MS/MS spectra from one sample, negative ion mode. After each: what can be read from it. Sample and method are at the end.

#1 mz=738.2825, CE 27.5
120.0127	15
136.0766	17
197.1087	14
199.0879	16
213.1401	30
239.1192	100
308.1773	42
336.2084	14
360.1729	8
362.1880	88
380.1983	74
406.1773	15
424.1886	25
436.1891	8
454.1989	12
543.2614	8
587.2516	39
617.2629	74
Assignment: By mass alone: 136.0766 C8H10NO-.

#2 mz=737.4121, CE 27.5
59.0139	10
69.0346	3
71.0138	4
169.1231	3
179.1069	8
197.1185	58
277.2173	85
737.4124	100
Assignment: Peaks explained: 277.2173 C18H29O2-, 197.1185 C11H17O3-, 59.0139 C2H3O2-. Likely formula C39H62O13 ([M-H]-, ion C39H61O13-).

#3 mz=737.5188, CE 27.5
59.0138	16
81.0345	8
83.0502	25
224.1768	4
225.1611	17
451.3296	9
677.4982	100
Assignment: Neutral losses: C2H4O2 to 677.4982. By mass alone: 83.0502 C5H7O-, 81.0345 C5H5O-, 59.0138 C2H3O2-.

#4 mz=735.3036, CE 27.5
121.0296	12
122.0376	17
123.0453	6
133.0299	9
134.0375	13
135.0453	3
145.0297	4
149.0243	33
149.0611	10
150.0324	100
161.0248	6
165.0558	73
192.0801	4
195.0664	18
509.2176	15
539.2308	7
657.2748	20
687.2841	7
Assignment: Tentative formulas, best first: C40H47O13-, score 0.43. By mass alone: 123.0453 C7H7O2-.

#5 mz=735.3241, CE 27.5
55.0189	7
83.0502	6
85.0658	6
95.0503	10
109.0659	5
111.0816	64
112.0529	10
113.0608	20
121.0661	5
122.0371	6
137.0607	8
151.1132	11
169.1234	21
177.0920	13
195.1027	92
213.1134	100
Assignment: Tentative formulas, best first: C37H51O15-, score 0.80. If right, neutral C37H52O15, [M-H]-. Under C37H51O15-: peaks explained: 213.1134 C11H17O4-, 195.1027 C11H15O3-, 177.0920 C11H13O2-, 169.1234 C10H17O2-, 113.0608 C6H9O2-, 111.0816 C7H11O-.

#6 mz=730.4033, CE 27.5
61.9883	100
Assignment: No annotation.

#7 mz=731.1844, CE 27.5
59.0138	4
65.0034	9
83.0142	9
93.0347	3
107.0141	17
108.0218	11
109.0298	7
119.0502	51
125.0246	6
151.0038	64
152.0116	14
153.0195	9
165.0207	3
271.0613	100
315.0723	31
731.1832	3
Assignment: Tentative formulas, best first: C34H35O18-, score 0.59. If right, neutral C34H36O18, [M-H]-. Under C34H35O18-: fragment formulas: 315.0723 C13H15O9-, 271.0613 C15H11O5-, 119.0502 C8H7O-, 65.0034 C4HO-.

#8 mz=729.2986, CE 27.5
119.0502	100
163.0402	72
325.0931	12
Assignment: Main product ions: 325.0931 C15H17O8-, 163.0402 C9H7O3-, 119.0502 C8H7O-. Ion formula probably C34H49O17-.

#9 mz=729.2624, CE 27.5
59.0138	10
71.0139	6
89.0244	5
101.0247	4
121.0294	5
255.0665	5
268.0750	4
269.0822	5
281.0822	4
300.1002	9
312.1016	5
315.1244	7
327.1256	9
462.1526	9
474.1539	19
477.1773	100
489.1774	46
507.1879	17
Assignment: Fragments: 507.1879 C25H31O11-, 489.1774 C25H29O10-, 477.1773 C24H29O10-, 315.1244 C18H19O5-, 71.0139 C3H3O2-, 59.0138 C2H3O2-. Ion formula probably C33H45O18-.

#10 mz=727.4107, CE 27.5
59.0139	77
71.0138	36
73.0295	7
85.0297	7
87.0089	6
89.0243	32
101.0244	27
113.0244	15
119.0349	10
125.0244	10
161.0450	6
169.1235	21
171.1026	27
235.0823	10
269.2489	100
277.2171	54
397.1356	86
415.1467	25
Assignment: Assigned ions: 397.1356 C15H25O12-, 277.2171 C18H29O2-, 269.2489 C17H33O2-, 59.0139 C2H3O2-. Ion formula probably C34H63O16-.

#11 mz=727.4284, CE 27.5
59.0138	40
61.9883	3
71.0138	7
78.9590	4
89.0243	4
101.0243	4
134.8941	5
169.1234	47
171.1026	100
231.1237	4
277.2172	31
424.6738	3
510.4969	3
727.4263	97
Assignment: Assigned ions: 277.2172 C18H29O2-, 171.1026 C9H15O3-, 169.1234 C10H17O2-, 59.0138 C2H3O2-. Likely formula C38H64O13 ([M-H]-, ion C38H63O13-).

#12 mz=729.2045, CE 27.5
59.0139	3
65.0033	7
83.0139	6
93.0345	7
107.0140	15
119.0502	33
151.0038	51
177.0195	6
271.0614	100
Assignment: Main product ions: 271.0614 C15H11O5-, 119.0502 C8H7O-, 93.0345 C6H5O-, 65.0033 C4HO-. Ion formula probably C35H37O17-.

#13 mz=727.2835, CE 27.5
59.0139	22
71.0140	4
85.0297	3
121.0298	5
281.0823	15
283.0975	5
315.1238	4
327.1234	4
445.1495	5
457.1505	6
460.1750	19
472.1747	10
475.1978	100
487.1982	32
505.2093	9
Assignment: Assigned ions: 487.1982 C26H31O9-, 475.1978 C25H31O9-, 281.0823 C17H13O4-, 59.0139 C2H3O2-. [M+CH3COO]- of C32H44O15; a weak lead is COc1cc(C2Oc3c(OC)cc(CCCOC4OC(C)C(O)C(O)C4O)cc3C2CO)ccc1OC1OC(CO)C(O)C(O)C1O or something close to it.

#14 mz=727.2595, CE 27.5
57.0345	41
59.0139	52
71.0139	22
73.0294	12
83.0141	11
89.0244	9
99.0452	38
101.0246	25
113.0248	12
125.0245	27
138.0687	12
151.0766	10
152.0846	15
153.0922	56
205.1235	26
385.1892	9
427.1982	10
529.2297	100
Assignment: Tentative formulas, best first: C37H43O15-, score 0.64; C32H43N2O17-, score 0.16. If right, neutral C37H44O15, [M-H]-. Under C37H43O15-: peaks explained: 529.2297 C25H37O12-, 153.0922 C9H13O2-.

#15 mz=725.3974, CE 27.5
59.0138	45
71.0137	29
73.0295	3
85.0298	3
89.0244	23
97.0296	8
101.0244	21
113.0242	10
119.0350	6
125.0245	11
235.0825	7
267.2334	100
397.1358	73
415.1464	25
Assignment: Fragment formulas: 397.1358 C15H25O12-, 267.2334 C17H31O2-, 59.0138 C2H3O2-. Ion formula probably C34H61O16-.

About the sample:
Species named by the depositors: Cycas revoluta
Instrument: Q Exactive
Title: Reference metabolome of Cycas revoluta, several tissues, redundant spectra removed
